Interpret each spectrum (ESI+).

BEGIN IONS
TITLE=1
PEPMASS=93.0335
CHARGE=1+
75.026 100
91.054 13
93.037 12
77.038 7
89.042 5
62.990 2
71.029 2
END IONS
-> Tentative composition C6H5O+. This ion alone may not settle the call. tR 7.3 min.

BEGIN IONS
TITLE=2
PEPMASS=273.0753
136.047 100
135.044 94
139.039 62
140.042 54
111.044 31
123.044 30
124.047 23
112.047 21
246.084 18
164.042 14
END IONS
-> Likely formula C15H12O5 ([M+H]+, ion C15H13O5+). Much of the strong signal is not assigned to this ion. tR 7.4 min.

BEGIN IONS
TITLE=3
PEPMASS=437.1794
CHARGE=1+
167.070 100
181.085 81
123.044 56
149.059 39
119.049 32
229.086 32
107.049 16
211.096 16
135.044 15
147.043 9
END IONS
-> Fragments with one fitting formula: 123.044 C7H7O2+, 107.049 C7H7O+. Candidate ion formulas, none certain: C22H29O9+ (85% of fragment height). tR 7.4 min.

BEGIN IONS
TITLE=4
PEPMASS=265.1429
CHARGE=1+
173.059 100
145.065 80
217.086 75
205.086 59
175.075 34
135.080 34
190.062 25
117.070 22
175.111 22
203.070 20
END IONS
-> Likely formula C15H20O4 ([M+H]+, ion C15H21O4+). Estimated probability 0.95. tR 7.5 min.
Peak formulas, by exact mass: 117.070 C9H9+ (C6H12O4 lost); 135.080 C9H11O+ (C6H10O3 lost); 145.065 C10H9O+ (C5H12O3 lost); 175.075 C11H11O2+ (C4H10O2 lost); 175.111 C12H15O+ (C3H6O3 lost); 190.062 C11H10O3+•; 203.070 C12H11O3+ (C3H10O lost); 205.086 C12H13O3+ (C3H8O lost); 217.086 C13H13O3+ (C2H8O lost)

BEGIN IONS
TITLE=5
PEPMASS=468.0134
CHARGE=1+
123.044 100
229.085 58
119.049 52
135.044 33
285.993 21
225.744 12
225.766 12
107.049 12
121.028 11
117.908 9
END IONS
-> Fragments with one fitting formula: 123.044 C7H7O2+, 107.049 C7H7O+. tR 7.5 min.

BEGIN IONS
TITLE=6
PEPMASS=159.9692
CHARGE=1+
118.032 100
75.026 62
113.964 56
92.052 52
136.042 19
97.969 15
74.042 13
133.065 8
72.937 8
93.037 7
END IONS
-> Likely inorganic or metal-containing ion. Estimated probability 0.80. tR 7.5 min.

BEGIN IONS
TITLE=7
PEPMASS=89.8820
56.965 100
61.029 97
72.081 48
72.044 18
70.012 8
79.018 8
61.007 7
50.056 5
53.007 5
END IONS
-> No confident match or formula. tR 7.6 min.

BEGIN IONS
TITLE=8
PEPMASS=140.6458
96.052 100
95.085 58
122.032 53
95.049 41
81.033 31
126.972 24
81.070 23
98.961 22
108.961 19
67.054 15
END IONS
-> Not annotated. tR 7.6 min.

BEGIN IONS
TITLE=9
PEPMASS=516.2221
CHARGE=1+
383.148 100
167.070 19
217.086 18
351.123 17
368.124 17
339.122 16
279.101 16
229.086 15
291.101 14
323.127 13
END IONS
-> Likely formula C27H30O9 ([M+NH4]+, ion C27H34NO9+). Estimated probability 0.85. tR 7.6 min.
Peak formulas, by exact mass: 167.070 C9H11O3+; 217.086 C13H13O3+; 229.086 C14H13O3+; 279.101 C18H15O3+; 291.101 C19H15O3+; 323.127 C20H19O4+ (C7H15NO5 lost); 339.122 C20H19O5+ (C7H15NO4 lost); 351.123 C21H19O5+ (C6H15NO4 lost); 368.124 C21H20O6+•; 383.148 C22H23O6+ (C5H11NO3 lost)

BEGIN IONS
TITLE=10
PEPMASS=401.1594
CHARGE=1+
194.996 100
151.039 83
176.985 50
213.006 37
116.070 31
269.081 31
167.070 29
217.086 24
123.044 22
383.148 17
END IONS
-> Likely formula C22H24O7 ([M+H]+, ion C22H25O7+). Estimated probability 0.73. tR 7.6 min.
Peak formulas, by exact mass: 123.044 C7H7O2+; 151.039 C8H7O3+; 167.070 C9H11O3+; 217.086 C13H13O3+ (C9H12O4 lost); 269.081 C16H13O4+ (C6H12O3 lost); 383.148 C22H23O6+ (H2O lost)

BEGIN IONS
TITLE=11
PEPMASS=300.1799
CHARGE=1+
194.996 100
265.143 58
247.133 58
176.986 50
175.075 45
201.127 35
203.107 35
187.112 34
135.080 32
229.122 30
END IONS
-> Likely formula C15H22O5 ([M+NH4]+, ion C15H26NO5+). Estimated probability 0.99. tR 7.6 min.
Peak formulas, by exact mass: 135.080 C9H11O+ (C6H15NO4 lost); 187.112 C13H15O+ (C2H11NO4 lost); 201.127 C14H17O+ (CH9NO4 lost); 203.107 C13H15O2+ (C2H11NO3 lost); 229.122 C15H17O2+ (H9NO3 lost); 247.133 C15H19O3+ (2 H2O + NH3 lost); 265.143 C15H21O4+ (H2O + NH3 lost)

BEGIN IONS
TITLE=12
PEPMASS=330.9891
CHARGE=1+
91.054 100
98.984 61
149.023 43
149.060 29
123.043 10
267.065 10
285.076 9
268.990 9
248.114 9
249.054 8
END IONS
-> Fragments with one fitting formula: 91.054 C7H7+. Possible markers: 91.054 (benzyl or tropylium). tR 7.7 min.

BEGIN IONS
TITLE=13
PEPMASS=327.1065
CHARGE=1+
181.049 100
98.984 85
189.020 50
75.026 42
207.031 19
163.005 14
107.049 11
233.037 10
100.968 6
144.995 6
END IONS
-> Precursor loses C6H10O4 to 181.049. Fragments with one fitting formula: 107.049 C7H7O+. tR 7.7 min.

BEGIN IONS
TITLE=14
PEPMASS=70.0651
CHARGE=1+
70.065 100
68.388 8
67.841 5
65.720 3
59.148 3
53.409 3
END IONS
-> Ion formula C4H8N+; adduct and structure open. May be an in-source fragment. tR 7.7 min.

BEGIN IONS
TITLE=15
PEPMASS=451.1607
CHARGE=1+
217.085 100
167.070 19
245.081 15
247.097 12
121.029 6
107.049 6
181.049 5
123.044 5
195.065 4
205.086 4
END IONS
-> Tentative composition C22H27O10+. This ion alone may not settle the call. Estimated probability 0.60. tR 7.7 min.
Peak formulas, by exact mass: 107.049 C7H7O+; 121.029 C7H5O2+; 123.044 C7H7O2+; 167.070 C9H11O3+; 181.049 C9H9O4+; 217.085 C13H13O3+; 245.081 C14H13O4+; 247.097 C14H15O4+

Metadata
Listed for the study as a whole: Aspergillaceae sp., Meruliaceae sp.
Acquired on: Q Exactive Plus
Material: unwetted wood shavings
Extract: 50/50 methanol/water
Title: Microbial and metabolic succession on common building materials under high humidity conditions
